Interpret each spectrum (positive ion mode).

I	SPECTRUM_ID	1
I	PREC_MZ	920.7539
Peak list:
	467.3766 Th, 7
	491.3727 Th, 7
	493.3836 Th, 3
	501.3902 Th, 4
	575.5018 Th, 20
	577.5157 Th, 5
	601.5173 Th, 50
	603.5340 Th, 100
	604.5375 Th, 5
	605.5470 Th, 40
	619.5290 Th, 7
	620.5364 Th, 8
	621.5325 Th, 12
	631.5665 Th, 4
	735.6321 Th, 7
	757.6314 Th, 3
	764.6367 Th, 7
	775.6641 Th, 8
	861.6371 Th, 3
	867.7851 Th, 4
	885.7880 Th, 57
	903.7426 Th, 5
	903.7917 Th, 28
Ion formula probably C59H100NO6+. Elutes at 9.7 min.

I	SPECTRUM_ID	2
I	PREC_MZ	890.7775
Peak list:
	337.2756 Th, 3
	545.4556 Th, 44 C35H61O4+
	547.4728 Th, 4 C35H63O4+
	569.4529 Th, 15
	573.4846 Th, 4
	575.5026 Th, 20 C37H67O4+
	577.5170 Th, 34 C37H69O4+
	589.4805 Th, 7 C37H65O5+
	591.4984 Th, 100 C37H67O5+
	593.4583 Th, 5
	593.5137 Th, 7 C37H69O5+
	595.4732 Th, 8
	599.4970 Th, 3
	601.5137 Th, 3
	603.5336 Th, 43 C39H71O4+
	617.5128 Th, 64 C39H69O5+
	619.5308 Th, 7 C39H71O5+
	623.5002 Th, 13
	645.4852 Th, 10
	647.5057 Th, 4
	855.7449 Th, 8 C55H99O6+ (loss of H2O + NH3)
	873.6752 Th, 4
	873.7473 Th, 40 C55H101O7+ (loss of NH3)
Ion formula probably C55H104NO7+. Elutes at 9.6 min.

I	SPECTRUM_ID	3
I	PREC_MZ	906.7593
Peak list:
	311.2382 Th, 1 C22H31O+
	325.2790 Th, 1
	559.4595 Th, 1
	561.4828 Th, 12
	573.4833 Th, 1 C37H65O4+
	577.5131 Th, 1
	585.4870 Th, 5 C38H65O4+
	587.5001 Th, 4 C38H67O4+
	591.5185 Th, 1
	599.5034 Th, 4 C39H67O4+
	601.5135 Th, 1
	605.5353 Th, 1 C38H71NO4+•
	607.4755 Th, 1
	607.5328 Th, 1
	609.4884 Th, 4 C40H65O4+
	611.5037 Th, 1 C40H67O4+
	619.5274 Th, 1 C39H71O5+
	621.4810 Th, 3
	633.5347 Th, 2 C39H71NO5+•
	635.4976 Th, 1
	647.4960 Th, 1
	824.6846 Th, 12 C56H90NO3+ (loss of C2H10O3)
	889.7288 Th, 6 C58H97O6+ (loss of NH3)
	906.7539 Th, 100 C58H100NO6+ precursor
The ion is C58H100NO6+. Estimated probability 0.99. Elutes at 9.9 min.

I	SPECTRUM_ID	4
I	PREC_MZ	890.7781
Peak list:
	313.2728 Th, 5 C19H37O3+
	337.2760 Th, 6
	573.4833 Th, 14 C37H65O4+
	575.5049 Th, 47 C37H67O4+
	577.5073 Th, 4
	591.4961 Th, 10 C37H67O5+
	593.5128 Th, 10 C37H69O5+
	599.5063 Th, 7
	601.5189 Th, 20 C39H69O4+
	603.5297 Th, 5 C39H71O4+
	617.5112 Th, 24 C39H69O5+
	619.5273 Th, 4 C39H71O5+
	855.7398 Th, 86 C55H99O6+ (loss of H2O + NH3)
	873.7502 Th, 43 C55H101O7+ (loss of NH3)
	890.7770 Th, 100 C55H104NO7+ precursor
Ion formula probably C55H104NO7+. Elutes at 9.1 min.

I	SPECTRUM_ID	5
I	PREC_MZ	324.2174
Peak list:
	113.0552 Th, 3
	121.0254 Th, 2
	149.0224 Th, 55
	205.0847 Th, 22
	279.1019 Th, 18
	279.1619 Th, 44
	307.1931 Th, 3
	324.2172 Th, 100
The ion is C18H30NO4+. This scan alone may not settle the call. Elutes at 9.7 min.

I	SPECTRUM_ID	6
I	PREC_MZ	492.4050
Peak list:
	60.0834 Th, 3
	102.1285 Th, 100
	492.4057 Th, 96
Ion formula probably C30H54NO4+. Estimated probability 0.81. Elutes at 9.7 min.

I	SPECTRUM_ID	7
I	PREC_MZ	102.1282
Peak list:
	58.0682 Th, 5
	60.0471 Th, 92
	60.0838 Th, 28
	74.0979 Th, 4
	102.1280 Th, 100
Ion formula probably C6H16N+. Some main peaks are unassigned, so the spectrum may be mixed. Elutes at 9.5 min.

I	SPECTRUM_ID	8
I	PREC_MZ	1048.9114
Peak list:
	264.2666 Th, 5 C18H34N+
	586.5890 Th, 4 C40H76NO+
	604.6000 Th, 14 C40H78NO2+
	630.6154 Th, 7 C42H80NO2+
	1030.8973 Th, 93 C64H120NO8+ (loss of H2O)
	1048.9073 Th, 100 C64H122NO9+ precursor
Ion formula probably C64H122NO9+. Estimated probability 0.89. Elutes at 9.9 min.

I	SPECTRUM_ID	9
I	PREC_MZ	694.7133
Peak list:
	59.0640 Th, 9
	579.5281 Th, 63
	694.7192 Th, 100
Likely inorganic or metal-containing ion. Estimated probability 0.80. Elutes at 9.4 min.

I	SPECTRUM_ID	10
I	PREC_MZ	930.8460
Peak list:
	74.0970 Th, 3
	88.1118 Th, 3
	102.1279 Th, 30
	184.0750 Th, 2 C12H10NO+
	185.0740 Th, 1
	575.5112 Th, 1
	601.5165 Th, 1 C39H69O4+
	872.6815 Th, 1
	872.7222 Th, 8
	930.8401 Th, 100 C59H112NO6+ precursor
Ion formula probably C59H112NO6+. This scan alone may not settle the call. Estimated probability 0.80. Elutes at 10.2 min.

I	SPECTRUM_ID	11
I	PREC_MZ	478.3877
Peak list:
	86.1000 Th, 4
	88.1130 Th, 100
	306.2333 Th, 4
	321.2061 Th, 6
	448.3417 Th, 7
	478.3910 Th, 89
Ion formula probably C29H52NO4+. This scan alone may not settle the call. Elutes at 9.1 min.

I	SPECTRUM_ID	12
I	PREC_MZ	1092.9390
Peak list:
	264.2682 Th, 3
	630.6176 Th, 16 C42H80NO2+
	648.6278 Th, 14 C42H82NO3+
	1074.9255 Th, 100 C66H124NO9+ (loss of H2O)
	1092.9355 Th, 30 C66H126NO10+ precursor
Ion C66H126NO10+, likely [M+H]+ of C66H125NO10; structure open. Likely class: Sphingolipids. Estimated probability 0.99. Elutes at 10.1 min.
Ranked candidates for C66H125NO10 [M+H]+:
15% CCCCCCC=CCCCCCCCCCC(=O)OC1C(OCC(NC(=O)C(O)CCCCCCCCCCCCCCCCCCCCCC)C(O)C=CCCCCCCCCCCCCC)OC(CO)C(O)C1O
85% not listed

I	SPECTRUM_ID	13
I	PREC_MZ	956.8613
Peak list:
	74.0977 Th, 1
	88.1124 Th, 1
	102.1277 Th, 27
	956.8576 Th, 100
Ion formula probably C61H114NO6+. This scan alone may not settle the call. Estimated probability 0.78. Elutes at 10.3 min.

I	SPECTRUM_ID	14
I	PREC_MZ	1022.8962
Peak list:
	196.1418 Th, 4
	264.2750 Th, 15
	573.4803 Th, 4
	574.5895 Th, 4
	575.5034 Th, 4
	576.5958 Th, 8
	599.5023 Th, 8
	604.5705 Th, 5
	604.6036 Th, 17 C40H78NO2+
	614.6414 Th, 4
	632.6273 Th, 6
	632.6539 Th, 3
	648.4963 Th, 3
	649.5121 Th, 4
	650.6511 Th, 8
	738.6175 Th, 9
	738.6379 Th, 5
	766.6784 Th, 15
	849.7006 Th, 29 C51H95NO8+•
	1004.8873 Th, 100 C62H118NO8+ (loss of H2O)
	1004.9429 Th, 7
	1005.7960 Th, 6
Tentatively the lipid HexCer 56:2;O3 (C62H119NO9, [M+H]+). Estimated probability 0.59. Elutes at 10.0 min.

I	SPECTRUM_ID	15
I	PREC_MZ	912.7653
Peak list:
	277.2150 Th, 2 C18H29O2+
	575.5029 Th, 2 C37H67O4+
	591.4968 Th, 4 C37H67O5+
	595.4680 Th, 2 C39H63O4+
	597.4875 Th, 3 C39H65O4+
	599.4998 Th, 5 C39H67O4+
	601.5206 Th, 13 C39H69O4+
	613.4794 Th, 20 C39H65O5+
	615.4962 Th, 17 C39H67O5+
	617.5182 Th, 1
	621.4913 Th, 1
	639.4954 Th, 1 C41H67O5+
	795.6524 Th, 1
	853.5968 Th, 7
	877.7280 Th, 12 C57H97O6+ (loss of H2O + NH3)
	895.7359 Th, 28 C57H99O7+ (loss of NH3)
	912.7564 Th, 100 C57H102NO7+ precursor
Ion formula probably C57H102NO7+. Elutes at 9.3 min.

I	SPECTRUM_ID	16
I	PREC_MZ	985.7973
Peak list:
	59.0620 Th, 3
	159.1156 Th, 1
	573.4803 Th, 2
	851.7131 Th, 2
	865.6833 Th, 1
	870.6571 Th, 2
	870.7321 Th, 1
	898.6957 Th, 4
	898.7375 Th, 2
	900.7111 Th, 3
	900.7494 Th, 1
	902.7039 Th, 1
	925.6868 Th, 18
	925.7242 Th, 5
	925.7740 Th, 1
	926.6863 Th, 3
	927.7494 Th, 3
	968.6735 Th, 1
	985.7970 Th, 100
Ion formula probably C63H105N2O6+. Another ion of the same compound would help confirm this. Elutes at 10.0 min.

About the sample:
Organism or sample type: Mus musculus
Strain: C57BL/6
Time: 16 weeks of age
Material: sciatic nerve
Treatment: high-fat diet
Dataset: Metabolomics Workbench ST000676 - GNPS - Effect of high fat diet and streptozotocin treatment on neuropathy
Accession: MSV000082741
